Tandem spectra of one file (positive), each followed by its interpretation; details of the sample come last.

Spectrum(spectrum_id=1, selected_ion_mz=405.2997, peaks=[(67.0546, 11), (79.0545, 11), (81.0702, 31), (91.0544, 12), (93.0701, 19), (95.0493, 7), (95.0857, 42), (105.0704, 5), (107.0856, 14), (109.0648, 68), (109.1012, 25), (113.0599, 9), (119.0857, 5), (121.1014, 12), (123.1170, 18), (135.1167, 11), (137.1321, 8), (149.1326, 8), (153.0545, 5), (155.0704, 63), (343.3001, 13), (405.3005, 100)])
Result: By mass alone: 153.0545 C8H9O3+, 137.1321 C10H17+, 135.1167 C10H15+, 123.1170 C9H15+, 119.0857 C9H11+, 109.1012 C8H13+, 109.0648 C7H9O+, 107.0856 C8H11+, 95.0857 C7H11+, 95.0493 C6H7O+, 93.0701 C7H9+, 91.0544 C7H7+, 81.0702 C6H9+, 79.0545 C6H7+, 67.0546 C5H7+. Commonly read as 91.0544 (benzyl or tropylium), though other structures fit. tR 16.3 min.

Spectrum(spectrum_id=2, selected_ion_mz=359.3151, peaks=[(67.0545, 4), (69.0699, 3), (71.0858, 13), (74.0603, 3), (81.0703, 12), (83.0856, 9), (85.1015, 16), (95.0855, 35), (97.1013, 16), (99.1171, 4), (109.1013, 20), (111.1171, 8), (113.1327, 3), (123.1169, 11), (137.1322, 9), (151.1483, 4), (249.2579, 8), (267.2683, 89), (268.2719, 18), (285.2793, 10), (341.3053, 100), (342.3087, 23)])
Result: Probably MG 18:0, C21H42O4, as [M+H]+. tR 15.5 min.

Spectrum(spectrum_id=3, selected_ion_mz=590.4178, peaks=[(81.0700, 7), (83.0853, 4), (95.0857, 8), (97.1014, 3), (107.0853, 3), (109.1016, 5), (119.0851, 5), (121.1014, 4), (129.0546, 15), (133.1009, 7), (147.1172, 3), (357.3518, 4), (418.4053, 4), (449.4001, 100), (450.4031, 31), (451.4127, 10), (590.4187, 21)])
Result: Ion formula C31H61NO7P+; adduct and structure open. tR 16.4 min.

Spectrum(spectrum_id=4, selected_ion_mz=417.3360, peaks=[(81.0700, 12, "C6H9+"), (93.0701, 9, "C7H9+"), (95.0860, 17, "C7H11+"), (105.0702, 5, "C8H9+"), (107.0855, 10, "C8H11+"), (109.1008, 10, "C8H13+"), (119.0852, 8, "C9H11+"), (121.1012, 8, "C9H13+"), (123.1169, 8, "C9H15+"), (131.0851, 6, "C10H11+"), (145.1008, 9, "C11H13+"), (153.0523, 29), (161.0963, 8, "C11H13O+"), (167.0679, 13), (173.0961, 7, "C12H13O+"), (175.1122, 6), (191.1069, 9, "C12H15O2+"), (381.3165, 20), (399.3265, 36), (400.3302, 9), (415.2823, 31), (417.3368, 100, "C27H45O3+ (precursor)")])
Result: Ion formula C27H45O3+; adduct and structure open. Likely class: Steroids and steroid derivatives. tR 16.0 min.
Chance of each structure for C27H44O3 [M+H]+: 25% Calcitriol, C=C1C(=CC=C2CCCC3(C)C2CCC3C(C)CCCC(C)(C)O)CC(O)CC1O; 23% Secalciferol, C=C1CCC(O)CC1=CC=C1CCCC2(C)C1CCC2C(C)CCC(O)C(C)(C)O; 13% Tacalcitol, C=C1C(=CC=C2CCCC3(C)C2CCC3C(C)CCC(O)C(C)C)CC(O)CC1O; 4% 7-keto-25-hydroxycholesterol, CC(CCCC(C)(C)O)C1CCC2C3C(=O)C=C4CC(O)CCC4(C)C3CCC12C; 35% something else

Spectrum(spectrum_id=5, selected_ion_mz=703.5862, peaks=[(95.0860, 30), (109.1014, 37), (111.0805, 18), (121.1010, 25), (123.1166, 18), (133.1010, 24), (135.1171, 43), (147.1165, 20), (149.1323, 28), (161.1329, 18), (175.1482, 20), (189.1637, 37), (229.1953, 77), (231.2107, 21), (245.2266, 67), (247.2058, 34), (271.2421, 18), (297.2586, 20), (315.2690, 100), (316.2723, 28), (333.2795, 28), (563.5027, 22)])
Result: By mass alone: 149.1323 C11H17+, 147.1165 C11H15+, 133.1010 C10H13+, 123.1166 C9H15+, 121.1010 C9H13+, 111.0805 C7H11O+, 109.1014 C8H13+. tR 16.1 min.

Spectrum(spectrum_id=6, selected_ion_mz=375.2862, peaks=[(67.0546, 9, "C5H7+"), (79.0542, 9, "C6H7+"), (81.0698, 19, "C6H9+"), (91.0544, 7, "C7H7+"), (93.0698, 19, "C7H9+"), (95.0854, 19, "C7H11+"), (107.0856, 12, "C8H11+"), (109.0647, 29, "C7H9O+"), (109.1011, 13, "C8H13+"), (111.0416, 44, "C4H8NaO2+"), (121.1007, 9, "C9H13+"), (123.0415, 8, "C5H8NaO2+"), (123.1165, 13, "C9H15+"), (125.0571, 24, "C5H10NaO2+"), (133.1008, 6, "C10H13+"), (135.1164, 10, "C10H15+"), (149.1323, 8, "C11H17+"), (153.0535, 6), (155.0700, 33, "C8H11O3+"), (273.2188, 20, "C17H30NaO+"), (373.2714, 6), (375.2869, 100, "C22H40NaO3+ (precursor)")])
Result: Likely formula C22H40O3 ([M+Na]+, ion C22H40NaO3+). tR 15.2 min.

Spectrum(spectrum_id=7, selected_ion_mz=370.3309, peaks=[(67.0549, 18, "C5H7+"), (69.0699, 10, "C5H9+"), (71.0494, 21, "C4H7O+"), (79.0546, 8, "C6H7+"), (81.0699, 45, "C6H9+"), (83.0855, 17, "C6H11+"), (89.0598, 44), (93.0703, 10, "C7H9+"), (95.0857, 100, "C7H11+"), (97.1013, 22, "C7H13+"), (107.0853, 8, "C8H11+"), (109.1012, 58, "C8H13+"), (111.0801, 15, "C7H11O+"), (111.1164, 15, "C8H15+"), (121.1010, 11, "C9H13+"), (123.1166, 34, "C9H15+"), (135.1164, 17, "C10H15+"), (137.1324, 16, "C10H17+"), (149.1319, 9, "C11H17+"), (233.2259, 10), (351.3253, 37), (352.3304, 15)])
Result: Likely formula C22H40O3 ([M+NH4]+, ion C22H44NO3+). tR 15.2 min.

Spectrum(spectrum_id=8, selected_ion_mz=381.2996, peaks=[(69.0704, 3), (81.0702, 6, "C6H9+"), (83.0856, 6, "C6H11+"), (93.0700, 4, "C7H9+"), (95.0492, 10, "C6H7O+"), (95.0857, 11, "C7H11+"), (97.1012, 3), (107.0856, 5, "C8H11+"), (109.0649, 100, "C7H9O+"), (109.1009, 6, "C8H13+"), (110.0684, 9), (111.0444, 4), (113.0593, 6, "C6H9O2+"), (123.1165, 3), (137.0596, 5, "C8H9O2+"), (153.0544, 7, "C8H9O3+"), (155.0701, 91, "C8H11O3+"), (156.0738, 8), (253.2527, 6), (289.2527, 3), (349.2746, 10), (379.3358, 4)])
Result: Likely formula C23H40O4 ([M+H]+, ion C23H41O4+). tR 16.5 min.

Spectrum(spectrum_id=9, selected_ion_mz=403.3208, peaks=[(81.0703, 21, "C6H9+"), (83.0856, 7, "C6H11+"), (91.0547, 46, "C7H7+"), (93.0703, 8, "C7H9+"), (95.0857, 50, "C7H11+"), (97.1013, 7, "C7H13+"), (105.0701, 22, "C8H9+"), (107.0850, 13, "C8H11+"), (109.0646, 26, "C7H9O+"), (109.1010, 29, "C8H13+"), (117.0697, 13, "C9H9+"), (119.0856, 9, "C9H11+"), (123.1173, 14, "C9H15+"), (131.0856, 30, "C10H11+"), (133.1008, 8, "C10H13+"), (155.0700, 27, "C8H11O3+"), (325.2896, 25), (326.2930, 7), (343.2998, 100), (344.3036, 22), (367.3020, 8), (401.3026, 11)])
Result: Ion formula probably C26H43O3+. This scan alone may not settle the call. tR 16.2 min.

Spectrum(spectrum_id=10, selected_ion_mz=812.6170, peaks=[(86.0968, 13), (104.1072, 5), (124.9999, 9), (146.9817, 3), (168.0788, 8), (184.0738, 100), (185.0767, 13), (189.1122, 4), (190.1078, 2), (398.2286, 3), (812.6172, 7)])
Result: By mass alone: 104.1072 C5H14NO+, 86.0968 C5H12N+. tR 17.1 min.

Spectrum(spectrum_id=11, selected_ion_mz=415.2813, peaks=[(81.0698, 2), (91.0544, 6, "C7H7+"), (93.0697, 2), (95.0489, 2), (95.0860, 2), (105.0703, 2), (109.0649, 21, "C7H9O+"), (113.0598, 2), (119.0849, 2), (123.0413, 8, "C5H8NaO2+"), (153.0519, 75, "C6H10NaO3+"), (154.0553, 5), (155.0702, 15, "C8H11O3+"), (167.0677, 38, "C7H12NaO3+"), (168.0713, 3), (195.0628, 2), (271.2036, 10, "C19H27O+"), (285.2200, 4, "C20H29O+"), (385.2735, 4), (397.3458, 2), (413.3029, 2), (415.2825, 100, "C24H40NaO4+ (precursor)")])
Result: Likely formula C24H40O4 ([M+Na]+, ion C24H40NaO4+). tR 16.2 min.

Spectrum(spectrum_id=12, selected_ion_mz=423.3259, peaks=[(83.0856, 14, "C6H11+"), (95.0854, 6, "C7H11+"), (107.0856, 7, "C8H11+"), (109.1012, 5, "C8H13+"), (111.0801, 5, "C7H11O+"), (121.1011, 5, "C9H13+"), (133.1014, 4, "C10H13+"), (149.0964, 15, "C10H13O+"), (161.0960, 5, "C11H13O+"), (189.0910, 21, "C12H13O2+"), (285.1850, 18, "C19H25O2+"), (339.2327, 7), (421.3111, 4), (423.3262, 100, "C29H43O2+ (precursor)")])
Result: Ion formula probably C29H43O2+. The call may need more than this one scan. tR 17.0 min.

Spectrum(spectrum_id=13, selected_ion_mz=550.4592, peaks=[(86.0969, 13, "C5H12N+"), (98.9841, 3), (104.1071, 95, "C5H14NO+"), (105.1102, 5), (124.9999, 24, "C2H6O4P+"), (166.0619, 4, "C5H13NO3P+"), (184.0732, 76, "C5H15NO4P+"), (185.0768, 3), (550.4599, 100, "C30H65NO5P+ (precursor)")])
Result: Ion formula probably C30H65NO5P+. tR 16.2 min.

Spectrum(spectrum_id=14, selected_ion_mz=804.5898, peaks=[(86.0966, 4), (104.1071, 11, "C5H14NO+"), (124.9997, 4), (184.0732, 100), (185.0766, 6), (508.4134, 4), (802.5760, 2), (804.5911, 13, "C45H84NNaO7P+ (precursor)")])
Result: Ion formula probably C45H84NNaO7P+. This ion alone may not settle the call. tR 16.2 min.

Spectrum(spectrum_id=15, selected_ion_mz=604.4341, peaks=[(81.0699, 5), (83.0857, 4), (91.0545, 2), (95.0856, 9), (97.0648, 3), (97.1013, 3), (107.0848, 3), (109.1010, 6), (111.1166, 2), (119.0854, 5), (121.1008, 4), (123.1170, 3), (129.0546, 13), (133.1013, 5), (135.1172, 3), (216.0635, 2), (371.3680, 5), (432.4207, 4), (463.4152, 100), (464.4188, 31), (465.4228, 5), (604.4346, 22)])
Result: Ion formula probably C32H63NO7P+. tR 16.6 min.

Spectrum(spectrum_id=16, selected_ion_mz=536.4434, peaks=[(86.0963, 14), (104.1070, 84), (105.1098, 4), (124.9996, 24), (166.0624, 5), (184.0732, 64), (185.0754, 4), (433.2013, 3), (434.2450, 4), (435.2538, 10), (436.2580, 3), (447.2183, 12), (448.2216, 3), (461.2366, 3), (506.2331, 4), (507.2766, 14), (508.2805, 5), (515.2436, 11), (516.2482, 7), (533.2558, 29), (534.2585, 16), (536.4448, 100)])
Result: By mass alone: 104.1070 C5H14NO+, 86.0963 C5H12N+. Commonly read as 104.1070 (choline), though other structures fit. tR 15.3 min.

Spectrum(spectrum_id=17, selected_ion_mz=479.3123, peaks=[(369.2405, 42, "C24H33O3+"), (370.2441, 9), (477.2973, 3), (479.3132, 100, "C29H44NaO4+ (precursor)")])
Result: Ion formula probably C29H44NaO4+. This ion alone may not settle the call. tR 15.2 min.

Spectrum(spectrum_id=18, selected_ion_mz=417.2995, peaks=[(91.0542, 18, "C7H7+"), (95.0493, 8, "C6H7O+"), (95.0859, 4, "C7H11+"), (105.0703, 6, "C8H9+"), (109.0648, 70, "C7H9O+"), (109.1010, 4, "C8H13+"), (110.0687, 5), (113.0594, 10, "C6H9O2+"), (117.0689, 3), (131.0849, 4), (137.0589, 4), (153.0522, 12), (155.0699, 100, "C8H11O3+"), (156.0732, 9), (167.0675, 9), (339.2684, 6), (343.2997, 6), (385.2747, 21), (386.2771, 6), (399.2896, 3), (415.2829, 20)])
Result: Ion formula probably C26H41O4+. tR 16.2 min.

Spectrum(spectrum_id=19, selected_ion_mz=401.3020, peaks=[(111.0418, 30, "C4H8NaO2+"), (123.0412, 6, "C5H8NaO2+"), (125.0572, 16, "C5H10NaO2+"), (153.0525, 1, "C6H10NaO3+"), (299.2348, 23, "C21H31O+"), (300.2391, 5), (313.2502, 7), (314.2530, 2), (399.3249, 2), (401.3029, 100, "C24H42NaO3+ (precursor)")])
Result: Ion formula probably C24H42NaO3+. tR 15.8 min.
Chance of each structure for C24H42O3 [M+Na]+: 18% C=CCOCCC1C(C)(OC2CCCCO2)CCC2C(C)(C)CCCC21C; 82% something else

Spectrum(spectrum_id=20, selected_ion_mz=727.5840, peaks=[(111.0414, 13, "C4H8NaO2+"), (123.0414, 3), (125.0568, 7, "C5H10NaO2+"), (273.2184, 5, "C17H30NaO+"), (373.2711, 7), (375.2866, 100), (376.2901, 24), (377.2932, 3)])
Result: [2M+Na]+ of C22H40O3; probably CC(=O)OCCC(C)CCC1C(C)(O)CCC2C(C)(C)CCCC21C or a near isomer. This ion alone may not settle the call. tR 15.2 min.

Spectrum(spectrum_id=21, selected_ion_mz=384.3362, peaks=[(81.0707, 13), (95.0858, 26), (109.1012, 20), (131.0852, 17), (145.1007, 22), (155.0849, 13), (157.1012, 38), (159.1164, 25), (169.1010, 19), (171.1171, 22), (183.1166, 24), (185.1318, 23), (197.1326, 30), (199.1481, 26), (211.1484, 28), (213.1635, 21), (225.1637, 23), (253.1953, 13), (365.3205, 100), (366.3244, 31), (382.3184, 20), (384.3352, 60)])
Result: By mass alone: 169.1010 C13H13+, 159.1164 C12H15+, 157.1012 C12H13+, 155.0849 C12H11+, 145.1007 C11H13+, 131.0852 C10H11+, 109.1012 C8H13+. tR 15.7 min.

Spectrum(spectrum_id=22, selected_ion_mz=377.3048, peaks=[(79.0548, 3, "C6H7+"), (81.0699, 8, "C6H9+"), (93.0702, 5, "C7H9+"), (95.0854, 12, "C7H11+"), (107.0851, 5, "C8H11+"), (109.0644, 22, "C7H9O+"), (109.1009, 7, "C8H13+"), (111.0808, 2, "C7H11O+"), (119.0856, 3, "C9H11+"), (121.1013, 7, "C9H13+"), (123.0802, 35, "C8H11O+"), (123.1164, 3, "C9H15+"), (124.0841, 3), (135.1169, 4, "C10H15+"), (137.0959, 3, "C9H13O+"), (137.1318, 3, "C10H17+"), (149.1321, 2, "C11H17+"), (155.0699, 21, "C8H11O3+"), (179.1429, 9, "C12H19O+"), (233.2266, 2), (321.2426, 8), (377.3052, 100)])
Result: Likely formula C24H40O3 ([M+H]+, ion C24H41O3+). Likely class: Fatty Acyls. tR 15.8 min.
Chance of each structure for C24H40O3 [M+H]+: 16% CCCCCc1oc(C=CCCCCCCCCC(=O)OCC)c(C)c1C (in silico); 84% something else

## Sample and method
Organism: Discodermia (sponge)
Setting: Solomon Islands
Method: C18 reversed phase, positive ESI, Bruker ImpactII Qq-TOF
Extract: dichloromethane-methanol (1:1)
Material: frozen sponge tissue
Title: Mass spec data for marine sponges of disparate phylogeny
Keywords: Marine sponge, Natural products
